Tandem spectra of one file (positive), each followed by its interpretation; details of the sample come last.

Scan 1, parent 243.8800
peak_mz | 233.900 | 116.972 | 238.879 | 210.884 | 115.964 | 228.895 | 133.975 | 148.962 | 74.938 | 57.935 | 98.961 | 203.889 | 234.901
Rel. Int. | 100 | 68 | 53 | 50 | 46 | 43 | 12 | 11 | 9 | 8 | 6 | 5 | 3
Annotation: Likely inorganic or metal-containing ion. It comes off at 7.8 min.

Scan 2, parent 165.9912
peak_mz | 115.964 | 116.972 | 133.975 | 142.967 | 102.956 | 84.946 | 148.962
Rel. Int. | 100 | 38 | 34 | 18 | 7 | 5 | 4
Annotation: Likely inorganic or metal-containing ion. It comes off at 7.9 min.

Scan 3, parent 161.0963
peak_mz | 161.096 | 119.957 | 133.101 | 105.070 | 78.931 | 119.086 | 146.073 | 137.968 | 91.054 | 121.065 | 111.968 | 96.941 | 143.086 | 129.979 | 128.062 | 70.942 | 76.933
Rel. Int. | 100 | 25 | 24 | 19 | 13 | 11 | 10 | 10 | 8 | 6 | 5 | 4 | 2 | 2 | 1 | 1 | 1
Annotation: Ion formula C11H13O+; adduct and structure open. It comes off at 7.9 min.
Annotated peaks: 91.054: C7H7+ loss of C4H6O; 105.070: C8H9+ loss of C3H4O; 119.086: C9H11+ loss of C2H2O; 121.065: C8H9O+ loss of C3H4; 133.101: C10H13+ loss of CO; 143.086: C11H11+ loss of H2O; 146.073: C10H10O+•; 161.096: C11H13O+ (precursor)

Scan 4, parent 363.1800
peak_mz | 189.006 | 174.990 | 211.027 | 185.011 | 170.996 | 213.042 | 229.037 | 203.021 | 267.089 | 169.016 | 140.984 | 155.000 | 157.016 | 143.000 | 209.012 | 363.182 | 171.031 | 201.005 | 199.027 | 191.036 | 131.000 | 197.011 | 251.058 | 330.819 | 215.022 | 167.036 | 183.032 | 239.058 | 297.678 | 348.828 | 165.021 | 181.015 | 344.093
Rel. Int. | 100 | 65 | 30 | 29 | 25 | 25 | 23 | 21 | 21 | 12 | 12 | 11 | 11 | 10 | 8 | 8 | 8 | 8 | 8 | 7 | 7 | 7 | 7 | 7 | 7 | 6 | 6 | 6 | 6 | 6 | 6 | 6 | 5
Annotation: Likely metal adduct ion. It comes off at 7.9 min.

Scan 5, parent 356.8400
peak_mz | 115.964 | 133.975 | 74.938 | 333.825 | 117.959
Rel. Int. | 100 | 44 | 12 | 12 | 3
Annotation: Likely inorganic or metal-containing ion. It comes off at 7.9 min.

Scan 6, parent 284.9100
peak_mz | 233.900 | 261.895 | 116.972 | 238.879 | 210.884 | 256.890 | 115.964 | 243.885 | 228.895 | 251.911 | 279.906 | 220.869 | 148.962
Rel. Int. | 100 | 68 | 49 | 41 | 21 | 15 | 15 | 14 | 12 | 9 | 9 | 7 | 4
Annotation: Likely inorganic or metal-containing ion. It comes off at 7.9 min.

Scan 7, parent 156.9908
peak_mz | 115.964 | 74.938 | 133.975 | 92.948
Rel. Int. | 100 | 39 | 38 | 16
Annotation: Likely inorganic or metal-containing ion. It comes off at 7.9 min.

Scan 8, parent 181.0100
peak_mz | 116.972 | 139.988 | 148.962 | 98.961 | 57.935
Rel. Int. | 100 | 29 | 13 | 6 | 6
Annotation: Likely inorganic or metal-containing ion. It comes off at 8.0 min.

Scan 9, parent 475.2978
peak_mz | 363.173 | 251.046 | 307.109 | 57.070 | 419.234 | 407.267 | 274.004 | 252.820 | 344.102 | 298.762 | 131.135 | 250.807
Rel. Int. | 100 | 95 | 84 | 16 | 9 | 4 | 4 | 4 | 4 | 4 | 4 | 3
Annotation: [M+H]+ of C28H43O4P; best candidate, uncertain: bis(2,4-ditert-butylphenyl) hydrogen phosphate, CC(C)(C)c1ccc(OP(=O)(O)Oc2ccc(C(C)(C)C)cc2C(C)(C)C)c(C(C)(C)C)c1. Likely class: Organic phosphoric acids and derivatives. It comes off at 8.0 min.
Annotated peaks: 57.070: C4H9+; 251.046: C12H12O4P+; 307.109: C16H20O4P+; 363.173: C20H28O4P+; 419.234: C24H36O4P+ loss of C4H8
Possible structures for C28H43O4P [M+H]+ (probability): bis(2,4-ditert-butylphenyl) hydrogen phosphate, CC(C)(C)c1ccc(OP(=O)(O)Oc2ccc(C(C)(C)C)cc2C(C)(C)C)c(C(C)(C)C)c1: 0.58; none of these: 0.42

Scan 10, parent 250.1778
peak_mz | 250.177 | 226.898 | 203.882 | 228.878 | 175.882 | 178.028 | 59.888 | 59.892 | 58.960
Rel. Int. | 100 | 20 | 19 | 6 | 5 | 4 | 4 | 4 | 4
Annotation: Ion formula C13H25NNaO2+; adduct and structure open. This ion alone may not settle the call. It comes off at 8.1 min.

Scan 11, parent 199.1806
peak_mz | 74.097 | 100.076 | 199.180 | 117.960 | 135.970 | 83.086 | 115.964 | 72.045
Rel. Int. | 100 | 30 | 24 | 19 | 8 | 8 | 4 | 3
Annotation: C11H23N2O+; most likely C11H22N2O as [M+H]+. No structure assigned. It comes off at 8.1 min.
Annotated peaks: 74.097: C4H12N+; 83.086: C6H11+; 100.076: C5H10NO+ loss of C6H13N; 199.180: C11H23N2O+ (precursor)
Possible structures for C11H22N2O [M+H]+ (probability): 3-cyclohexyl-1,1-diethylurea, CCN(CC)C(=O)NC1CCCCC1: 0.49; none of these: 0.51

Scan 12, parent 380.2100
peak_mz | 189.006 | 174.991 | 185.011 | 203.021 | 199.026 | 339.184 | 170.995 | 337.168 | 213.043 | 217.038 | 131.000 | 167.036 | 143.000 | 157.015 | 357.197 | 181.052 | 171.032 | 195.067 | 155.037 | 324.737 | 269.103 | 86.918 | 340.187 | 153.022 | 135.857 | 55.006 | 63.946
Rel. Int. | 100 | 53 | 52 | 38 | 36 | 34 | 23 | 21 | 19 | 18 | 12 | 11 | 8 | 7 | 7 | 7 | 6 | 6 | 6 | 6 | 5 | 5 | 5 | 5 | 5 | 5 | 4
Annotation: Likely metal adduct ion. It comes off at 8.1 min.

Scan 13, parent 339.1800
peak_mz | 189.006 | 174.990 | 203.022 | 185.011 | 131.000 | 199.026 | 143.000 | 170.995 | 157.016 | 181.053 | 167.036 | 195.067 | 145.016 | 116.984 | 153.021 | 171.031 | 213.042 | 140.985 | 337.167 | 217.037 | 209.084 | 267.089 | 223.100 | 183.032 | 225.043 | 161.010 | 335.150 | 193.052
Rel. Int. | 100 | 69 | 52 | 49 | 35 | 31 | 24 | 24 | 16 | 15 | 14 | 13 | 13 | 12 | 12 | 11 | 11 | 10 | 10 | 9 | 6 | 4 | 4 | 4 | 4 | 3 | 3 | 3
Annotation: Likely metal adduct ion. It comes off at 8.1 min.

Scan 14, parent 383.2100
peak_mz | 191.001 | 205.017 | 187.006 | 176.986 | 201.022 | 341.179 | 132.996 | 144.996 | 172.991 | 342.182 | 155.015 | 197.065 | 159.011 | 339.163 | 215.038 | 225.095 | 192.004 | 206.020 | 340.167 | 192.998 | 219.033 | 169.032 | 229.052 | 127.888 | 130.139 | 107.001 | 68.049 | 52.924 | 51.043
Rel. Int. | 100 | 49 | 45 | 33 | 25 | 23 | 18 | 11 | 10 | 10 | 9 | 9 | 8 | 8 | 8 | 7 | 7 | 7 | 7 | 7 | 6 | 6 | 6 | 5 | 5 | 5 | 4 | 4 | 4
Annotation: Candidate ion formulas, none certain: C17H35O7S+, score 0.28. It comes off at 8.1 min.

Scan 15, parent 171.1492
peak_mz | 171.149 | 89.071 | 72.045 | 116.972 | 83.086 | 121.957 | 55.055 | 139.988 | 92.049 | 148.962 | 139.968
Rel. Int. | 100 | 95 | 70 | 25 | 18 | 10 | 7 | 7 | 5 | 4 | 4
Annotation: [M+H]+ of C9H18N2O; best candidate, uncertain: 3-Cyclohexyl-1,1-dimethylurea, CN(C)C(=O)NC1CCCCC1. It comes off at 8.2 min.
Annotated peaks: 55.055: C4H7+; 72.045: C3H6NO+ loss of C6H13N; 83.086: C6H11+ loss of C3H8N2O; 89.071: C3H9N2O+ loss of C6H10; 92.049: C6H6N+ loss of C3H13NO; 171.149: C9H19N2O+ (precursor)
Possible structures for C9H18N2O [M+H]+ (probability): 3-Cyclohexyl-1,1-dimethylurea, CN(C)C(=O)NC1CCCCC1: 0.57; none of these: 0.43

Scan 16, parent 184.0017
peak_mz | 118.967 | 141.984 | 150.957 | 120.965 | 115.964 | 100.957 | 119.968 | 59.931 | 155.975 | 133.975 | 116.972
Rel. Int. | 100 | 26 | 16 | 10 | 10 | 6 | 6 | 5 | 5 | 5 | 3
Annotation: Likely inorganic or metal-containing ion. It comes off at 8.2 min.

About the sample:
Sample origin: Mus musculus
MS platform: Q Exactive
Sample: material: liver; method: reverse phase C18, positive ESI, Q Exactive; extract: methanol-water (1:1)
Project: ABX 3D Mouse Plates 1-16
